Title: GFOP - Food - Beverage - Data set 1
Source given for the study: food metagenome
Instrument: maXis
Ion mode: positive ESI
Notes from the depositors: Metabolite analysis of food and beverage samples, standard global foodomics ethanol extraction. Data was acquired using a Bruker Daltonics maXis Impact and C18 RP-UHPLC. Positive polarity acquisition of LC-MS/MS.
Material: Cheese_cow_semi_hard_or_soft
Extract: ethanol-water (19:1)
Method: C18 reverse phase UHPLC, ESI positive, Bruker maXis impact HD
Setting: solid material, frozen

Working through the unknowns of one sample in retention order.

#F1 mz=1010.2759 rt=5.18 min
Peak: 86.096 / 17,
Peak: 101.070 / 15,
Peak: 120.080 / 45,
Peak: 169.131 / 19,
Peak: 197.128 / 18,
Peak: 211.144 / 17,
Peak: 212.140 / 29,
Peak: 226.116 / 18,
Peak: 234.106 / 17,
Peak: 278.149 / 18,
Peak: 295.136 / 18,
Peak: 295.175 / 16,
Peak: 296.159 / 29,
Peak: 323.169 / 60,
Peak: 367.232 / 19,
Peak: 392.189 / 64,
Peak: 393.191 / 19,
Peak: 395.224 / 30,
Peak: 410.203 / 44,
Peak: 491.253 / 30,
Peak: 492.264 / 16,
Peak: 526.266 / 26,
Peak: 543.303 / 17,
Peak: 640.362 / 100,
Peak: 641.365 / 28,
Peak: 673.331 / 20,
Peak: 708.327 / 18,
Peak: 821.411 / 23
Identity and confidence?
By mass alone: 101.070 C4H9N2O+, 86.096 C5H12N+.

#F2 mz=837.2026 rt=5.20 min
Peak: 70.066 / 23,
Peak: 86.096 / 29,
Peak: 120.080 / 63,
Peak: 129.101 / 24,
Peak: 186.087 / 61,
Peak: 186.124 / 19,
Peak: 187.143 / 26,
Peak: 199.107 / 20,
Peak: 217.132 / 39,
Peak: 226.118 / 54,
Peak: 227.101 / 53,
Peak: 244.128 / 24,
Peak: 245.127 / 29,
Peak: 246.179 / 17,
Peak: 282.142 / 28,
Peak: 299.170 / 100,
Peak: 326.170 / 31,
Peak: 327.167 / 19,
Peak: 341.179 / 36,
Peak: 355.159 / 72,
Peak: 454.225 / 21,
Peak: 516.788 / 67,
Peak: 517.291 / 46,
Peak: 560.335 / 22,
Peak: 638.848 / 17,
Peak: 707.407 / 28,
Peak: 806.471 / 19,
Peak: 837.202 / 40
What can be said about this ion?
By mass alone: 86.096 C5H12N+.

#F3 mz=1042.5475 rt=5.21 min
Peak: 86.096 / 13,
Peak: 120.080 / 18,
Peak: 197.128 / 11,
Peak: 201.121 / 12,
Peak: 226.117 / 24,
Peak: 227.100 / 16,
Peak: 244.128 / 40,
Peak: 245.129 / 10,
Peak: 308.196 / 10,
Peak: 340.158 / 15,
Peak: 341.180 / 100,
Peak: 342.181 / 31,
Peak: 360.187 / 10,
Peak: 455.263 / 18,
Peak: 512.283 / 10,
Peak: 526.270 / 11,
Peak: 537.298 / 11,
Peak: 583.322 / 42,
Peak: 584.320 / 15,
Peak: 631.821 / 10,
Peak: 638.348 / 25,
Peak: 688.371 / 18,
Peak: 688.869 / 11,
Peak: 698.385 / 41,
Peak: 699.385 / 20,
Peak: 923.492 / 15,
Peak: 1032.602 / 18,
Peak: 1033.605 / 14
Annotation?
By mass alone: 86.096 C5H12N+.

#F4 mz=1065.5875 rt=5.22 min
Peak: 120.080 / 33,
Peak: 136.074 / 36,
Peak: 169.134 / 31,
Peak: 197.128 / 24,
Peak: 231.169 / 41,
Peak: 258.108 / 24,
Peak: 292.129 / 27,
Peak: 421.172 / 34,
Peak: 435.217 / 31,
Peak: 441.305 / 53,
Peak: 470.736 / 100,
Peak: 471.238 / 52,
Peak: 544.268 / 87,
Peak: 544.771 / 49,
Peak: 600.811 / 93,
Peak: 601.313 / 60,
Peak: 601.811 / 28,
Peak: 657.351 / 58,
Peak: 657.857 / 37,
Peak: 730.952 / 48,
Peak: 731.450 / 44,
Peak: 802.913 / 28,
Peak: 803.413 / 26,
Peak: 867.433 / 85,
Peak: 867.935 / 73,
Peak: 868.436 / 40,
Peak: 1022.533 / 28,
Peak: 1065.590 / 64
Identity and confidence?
By mass alone: 169.134 C9H17N2O+.

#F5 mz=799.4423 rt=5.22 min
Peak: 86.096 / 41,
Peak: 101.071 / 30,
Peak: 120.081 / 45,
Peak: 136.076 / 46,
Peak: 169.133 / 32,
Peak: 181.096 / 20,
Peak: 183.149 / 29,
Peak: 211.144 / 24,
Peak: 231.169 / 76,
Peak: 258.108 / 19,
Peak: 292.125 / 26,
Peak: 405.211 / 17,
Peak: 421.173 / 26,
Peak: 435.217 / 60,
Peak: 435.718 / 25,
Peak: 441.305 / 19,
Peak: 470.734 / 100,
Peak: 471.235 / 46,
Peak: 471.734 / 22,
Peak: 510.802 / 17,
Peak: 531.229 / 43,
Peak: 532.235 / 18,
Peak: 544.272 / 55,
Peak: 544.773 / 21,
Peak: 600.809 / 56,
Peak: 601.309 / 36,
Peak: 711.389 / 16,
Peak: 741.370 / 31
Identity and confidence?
By mass alone: 136.076 C8H10NO+, 101.071 C4H9N2O+, 86.096 C5H12N+.

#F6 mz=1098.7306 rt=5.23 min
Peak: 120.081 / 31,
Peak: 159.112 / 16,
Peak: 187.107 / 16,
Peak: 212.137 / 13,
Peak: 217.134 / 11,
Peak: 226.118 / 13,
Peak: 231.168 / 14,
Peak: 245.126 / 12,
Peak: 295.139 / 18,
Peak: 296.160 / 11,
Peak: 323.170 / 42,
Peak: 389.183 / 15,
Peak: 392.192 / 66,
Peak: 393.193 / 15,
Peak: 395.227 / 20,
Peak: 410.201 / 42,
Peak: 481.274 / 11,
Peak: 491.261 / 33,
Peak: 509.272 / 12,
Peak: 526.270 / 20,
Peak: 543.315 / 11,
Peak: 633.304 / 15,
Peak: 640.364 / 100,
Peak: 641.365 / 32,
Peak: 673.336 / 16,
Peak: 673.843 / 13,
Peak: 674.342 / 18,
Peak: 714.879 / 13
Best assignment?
By mass alone: 159.112 C7H15N2O2+.

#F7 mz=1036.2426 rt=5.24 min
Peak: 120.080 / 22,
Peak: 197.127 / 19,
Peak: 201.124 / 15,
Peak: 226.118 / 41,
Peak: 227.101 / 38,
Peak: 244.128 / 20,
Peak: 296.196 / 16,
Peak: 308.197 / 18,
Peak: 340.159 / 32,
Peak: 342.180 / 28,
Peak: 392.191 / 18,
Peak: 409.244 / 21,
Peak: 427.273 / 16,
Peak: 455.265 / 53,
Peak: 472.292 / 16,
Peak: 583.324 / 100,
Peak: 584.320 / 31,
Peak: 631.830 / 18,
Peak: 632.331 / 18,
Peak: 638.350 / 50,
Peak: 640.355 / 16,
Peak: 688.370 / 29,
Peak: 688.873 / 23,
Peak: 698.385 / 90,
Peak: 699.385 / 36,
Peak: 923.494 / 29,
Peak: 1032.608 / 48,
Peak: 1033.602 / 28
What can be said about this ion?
Unknown.

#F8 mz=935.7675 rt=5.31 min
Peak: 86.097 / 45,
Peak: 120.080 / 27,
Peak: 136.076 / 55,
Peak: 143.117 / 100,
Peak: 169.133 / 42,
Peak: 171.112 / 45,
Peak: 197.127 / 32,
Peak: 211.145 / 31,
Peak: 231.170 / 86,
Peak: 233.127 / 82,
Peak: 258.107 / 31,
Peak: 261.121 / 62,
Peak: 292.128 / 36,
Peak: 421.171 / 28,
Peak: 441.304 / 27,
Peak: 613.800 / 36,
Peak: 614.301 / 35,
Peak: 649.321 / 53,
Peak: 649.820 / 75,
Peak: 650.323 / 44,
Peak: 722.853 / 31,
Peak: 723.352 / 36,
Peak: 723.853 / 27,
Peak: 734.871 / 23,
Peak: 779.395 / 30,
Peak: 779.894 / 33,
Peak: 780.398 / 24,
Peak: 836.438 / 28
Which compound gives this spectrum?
By mass alone: 169.133 C9H17N2O+, 136.076 C8H10NO+, 86.097 C5H12N+.
